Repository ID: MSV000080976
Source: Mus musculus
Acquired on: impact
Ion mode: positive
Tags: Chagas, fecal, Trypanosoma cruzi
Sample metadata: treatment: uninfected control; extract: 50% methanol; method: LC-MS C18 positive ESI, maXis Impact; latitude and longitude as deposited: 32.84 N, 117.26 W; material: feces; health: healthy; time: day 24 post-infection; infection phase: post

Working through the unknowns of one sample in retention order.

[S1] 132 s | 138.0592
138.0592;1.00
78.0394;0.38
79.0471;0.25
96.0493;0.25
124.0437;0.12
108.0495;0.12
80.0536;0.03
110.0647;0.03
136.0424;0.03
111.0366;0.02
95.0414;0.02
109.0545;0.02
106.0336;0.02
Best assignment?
Losses from the precursor: CH2O to 108.0495, C2H2O to 96.0493. Formula: undetermined. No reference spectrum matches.

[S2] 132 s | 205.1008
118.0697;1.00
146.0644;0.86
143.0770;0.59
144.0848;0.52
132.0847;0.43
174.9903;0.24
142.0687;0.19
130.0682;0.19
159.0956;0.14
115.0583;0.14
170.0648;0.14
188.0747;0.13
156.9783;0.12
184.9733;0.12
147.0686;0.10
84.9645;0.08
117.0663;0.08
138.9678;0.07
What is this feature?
Likely formula C11H12N2O2 ([M+H]+, ion C11H13N2O2+). Much of the strong signal is not assigned to this ion.

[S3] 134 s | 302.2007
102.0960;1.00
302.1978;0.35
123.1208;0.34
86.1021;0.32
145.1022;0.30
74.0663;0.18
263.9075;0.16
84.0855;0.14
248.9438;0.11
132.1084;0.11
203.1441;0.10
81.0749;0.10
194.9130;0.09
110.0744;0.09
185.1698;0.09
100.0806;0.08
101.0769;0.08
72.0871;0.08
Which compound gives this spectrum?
Tentative composition C15H28NO5+. A better scan would help confirm this. Much of the strong signal is not assigned to this ion.

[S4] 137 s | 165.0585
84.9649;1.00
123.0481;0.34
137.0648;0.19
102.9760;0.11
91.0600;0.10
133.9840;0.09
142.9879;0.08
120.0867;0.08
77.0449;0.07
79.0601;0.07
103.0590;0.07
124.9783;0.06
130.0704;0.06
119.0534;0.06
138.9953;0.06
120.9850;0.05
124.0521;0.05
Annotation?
Reads as inorganic or metal-containing ion. Confidence 0.80.

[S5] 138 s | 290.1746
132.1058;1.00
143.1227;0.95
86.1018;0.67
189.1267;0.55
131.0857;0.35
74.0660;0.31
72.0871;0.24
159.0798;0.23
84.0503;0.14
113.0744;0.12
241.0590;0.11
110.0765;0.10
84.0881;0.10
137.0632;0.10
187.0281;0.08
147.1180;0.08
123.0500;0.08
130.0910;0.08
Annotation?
Formula: undetermined. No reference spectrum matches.

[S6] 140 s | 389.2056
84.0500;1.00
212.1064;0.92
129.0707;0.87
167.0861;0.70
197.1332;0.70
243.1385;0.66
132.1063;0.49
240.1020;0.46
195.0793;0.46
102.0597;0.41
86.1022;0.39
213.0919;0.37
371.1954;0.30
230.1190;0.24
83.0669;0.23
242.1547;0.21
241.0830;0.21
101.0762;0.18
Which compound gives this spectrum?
Likely formula C16H28N4O7 ([M+H]+, ion C16H29N4O7+). Confidence 0.96.
Structure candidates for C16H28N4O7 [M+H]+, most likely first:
- Gln-Glu-Ile, CCC(C)C(NC(=O)C(CCC(=O)O)NC(=O)C(N)CCC(N)=O)C(=O)O: 0.07
- Gln-Glu-Leu, CC(C)CC(NC(=O)C(CCC(=O)O)NC(=O)C(N)CCC(N)=O)C(=O)O: 0.05
- Glu-Gln-Leu, CC(C)CC(NC(=O)C(CCC(N)=O)NC(=O)C(N)CCC(=O)O)C(=O)O: 0.03
- other: 0.85
Peak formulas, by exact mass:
- 129.0707 C10H9+
- 167.0861 C13H11+
- 195.0793 C9H11N2O3+
- 213.0919 C14H13O2+
- 230.1190 C14H16NO2+
- 241.0830 C10H13N2O5+
- 371.1954 C16H27N4O6+ loss of H2O

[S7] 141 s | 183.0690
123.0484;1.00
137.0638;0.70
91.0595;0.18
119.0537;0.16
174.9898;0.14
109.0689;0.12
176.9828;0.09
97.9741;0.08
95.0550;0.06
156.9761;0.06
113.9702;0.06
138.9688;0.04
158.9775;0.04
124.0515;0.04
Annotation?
Losses from the precursor: CH2O2 to 137.0638, C2H4O2 to 123.0484, CH2O2 + H2O to 119.0537, C2H2O3 to 109.0689. Tentative formulas, best first: C6H15O4S+ (44% of fragment height). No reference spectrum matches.

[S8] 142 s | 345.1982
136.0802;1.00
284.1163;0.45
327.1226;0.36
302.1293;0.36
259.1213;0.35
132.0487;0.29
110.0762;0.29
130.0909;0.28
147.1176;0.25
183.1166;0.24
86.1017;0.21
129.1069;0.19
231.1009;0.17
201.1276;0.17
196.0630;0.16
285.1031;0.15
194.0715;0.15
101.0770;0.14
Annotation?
Formula: undetermined. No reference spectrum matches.
